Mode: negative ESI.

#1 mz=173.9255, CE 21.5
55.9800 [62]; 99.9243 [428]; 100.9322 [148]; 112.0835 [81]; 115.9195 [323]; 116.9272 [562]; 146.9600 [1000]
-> Reads as inorganic or metal-containing ion. Estimated probability 0.80. Eluted at 971 s.

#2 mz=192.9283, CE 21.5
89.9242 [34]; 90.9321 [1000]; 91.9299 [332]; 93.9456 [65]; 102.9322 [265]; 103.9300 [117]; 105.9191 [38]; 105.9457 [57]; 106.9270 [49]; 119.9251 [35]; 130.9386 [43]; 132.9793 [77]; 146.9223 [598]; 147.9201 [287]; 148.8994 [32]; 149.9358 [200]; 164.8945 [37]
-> Reads as inorganic or metal-containing ion. Estimated probability 0.80. Eluted at 972 s.

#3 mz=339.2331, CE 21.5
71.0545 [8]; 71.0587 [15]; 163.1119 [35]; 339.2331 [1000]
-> Likely 2,2`-Methylenebis(6-tert-butyl-p-cresol), Cc1cc(Cc2cc(C)cc(C(C)(C)C)c2O)c(O)c(C(C)(C)C)c1 (C23H32O2, [M-H]-). Class: Benzene and substituted derivatives. A better scan would help confirm this. Estimated probability 0.79. Eluted at 972 s.
Peak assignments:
- 163.1119 C11H15O-
- 339.2331 precursor
Structure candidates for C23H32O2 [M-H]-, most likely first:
- 0.79 2,2`-Methylenebis(6-tert-butyl-p-cresol), Cc1cc(Cc2cc(C)cc(C(C)(C)C)c2O)c(O)c(C(C)(C)C)c1
- 0.21 other

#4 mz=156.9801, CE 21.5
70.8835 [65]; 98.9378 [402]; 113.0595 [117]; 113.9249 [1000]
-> Reads as inorganic or metal-containing ion. Estimated probability 0.80. Eluted at 972 s.

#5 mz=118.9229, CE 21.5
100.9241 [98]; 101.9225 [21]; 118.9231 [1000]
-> Reads as inorganic or metal-containing ion. A better scan would help confirm this. Estimated probability 0.78. The spectrum may be mixed. Eluted at 973 s.

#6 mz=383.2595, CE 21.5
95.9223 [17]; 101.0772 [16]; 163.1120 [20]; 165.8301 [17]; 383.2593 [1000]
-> Composition C25H35O3-; not identified further. A better scan would help confirm this. Eluted at 973 s.

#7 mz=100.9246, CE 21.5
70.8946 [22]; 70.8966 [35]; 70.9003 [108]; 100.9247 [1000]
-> Reads as inorganic or metal-containing ion. Estimated probability 0.80. The spectrum may be mixed. Eluted at 973 s.

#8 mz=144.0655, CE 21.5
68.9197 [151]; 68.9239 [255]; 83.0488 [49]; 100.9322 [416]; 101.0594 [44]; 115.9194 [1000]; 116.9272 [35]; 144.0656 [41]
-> Reads as inorganic or metal-containing ion. Estimated probability 0.80. Eluted at 973 s.

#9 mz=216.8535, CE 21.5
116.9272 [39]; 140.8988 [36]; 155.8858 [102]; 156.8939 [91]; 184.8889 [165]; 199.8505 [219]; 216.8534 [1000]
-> Reads as inorganic or metal-containing ion. Estimated probability 0.80. Eluted at 974 s.

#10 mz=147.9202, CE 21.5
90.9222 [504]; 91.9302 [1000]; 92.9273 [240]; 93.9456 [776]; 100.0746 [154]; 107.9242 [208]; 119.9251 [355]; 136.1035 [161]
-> Reads as inorganic or metal-containing ion. Estimated probability 0.80. Eluted at 974 s.

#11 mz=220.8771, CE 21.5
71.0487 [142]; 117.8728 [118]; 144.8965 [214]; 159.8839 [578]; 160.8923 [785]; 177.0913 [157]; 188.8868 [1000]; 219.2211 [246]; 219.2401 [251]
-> Reads as inorganic or metal-containing ion. Estimated probability 0.80. Eluted at 974 s.

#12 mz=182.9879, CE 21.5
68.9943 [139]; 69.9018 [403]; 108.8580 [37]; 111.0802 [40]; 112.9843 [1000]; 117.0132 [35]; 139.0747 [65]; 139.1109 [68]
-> Reads as inorganic or metal-containing ion. Estimated probability 0.80. Eluted at 975 s.

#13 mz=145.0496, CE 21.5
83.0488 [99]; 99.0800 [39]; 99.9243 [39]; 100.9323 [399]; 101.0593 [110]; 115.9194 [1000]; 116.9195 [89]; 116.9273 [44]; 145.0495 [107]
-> Reads as inorganic or metal-containing ion. Estimated probability 0.80. The spectrum may be mixed. Eluted at 975 s.

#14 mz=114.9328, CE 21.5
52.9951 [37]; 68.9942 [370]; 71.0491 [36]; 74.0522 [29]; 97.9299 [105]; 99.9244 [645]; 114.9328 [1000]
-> Reads as inorganic or metal-containing ion. A better scan would help confirm this. Estimated probability 0.78. Eluted at 976 s.

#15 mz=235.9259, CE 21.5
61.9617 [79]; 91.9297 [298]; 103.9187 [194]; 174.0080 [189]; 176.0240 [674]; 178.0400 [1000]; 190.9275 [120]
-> Reads as inorganic or metal-containing ion. A better scan would help confirm this. Estimated probability 0.78. The spectrum may be mixed. Eluted at 976 s.

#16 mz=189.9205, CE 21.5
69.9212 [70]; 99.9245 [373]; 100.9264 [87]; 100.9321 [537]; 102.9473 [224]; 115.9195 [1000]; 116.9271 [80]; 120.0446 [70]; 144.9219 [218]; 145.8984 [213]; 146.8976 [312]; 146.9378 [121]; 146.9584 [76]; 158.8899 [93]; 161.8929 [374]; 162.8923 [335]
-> Reads as inorganic or metal-containing ion. Estimated probability 0.80. Eluted at 977 s.

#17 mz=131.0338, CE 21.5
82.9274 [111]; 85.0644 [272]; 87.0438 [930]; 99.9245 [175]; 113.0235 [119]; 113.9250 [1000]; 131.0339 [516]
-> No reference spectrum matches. No confident formula. Mass differences fit CO2 to 87.0438. The spectrum may be mixed. Eluted at 977 s.

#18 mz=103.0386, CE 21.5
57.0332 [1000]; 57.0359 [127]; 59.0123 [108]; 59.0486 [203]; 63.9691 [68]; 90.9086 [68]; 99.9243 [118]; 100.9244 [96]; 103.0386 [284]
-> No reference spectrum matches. No confident formula. Mass differences fit CO2 to 59.0486, CH2O2 to 57.0332. Eluted at 977 s.

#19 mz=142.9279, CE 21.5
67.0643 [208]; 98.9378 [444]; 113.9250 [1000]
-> Reads as inorganic or metal-containing ion. A better scan would help confirm this. Estimated probability 0.78. The spectrum may be mixed. Eluted at 977 s.

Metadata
Organism: Solanum lycopersicum
Mass spectrometer: Thermo Q Exactive Plus Orbitrap
Preparation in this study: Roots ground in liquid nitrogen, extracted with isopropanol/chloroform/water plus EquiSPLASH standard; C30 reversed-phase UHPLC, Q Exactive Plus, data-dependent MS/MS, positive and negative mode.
Strain: Moneymaker
Material: roots
Method: C30 reversed phase, negative mode
Treatment: hypoxia (48 h waterlogging)
Extract: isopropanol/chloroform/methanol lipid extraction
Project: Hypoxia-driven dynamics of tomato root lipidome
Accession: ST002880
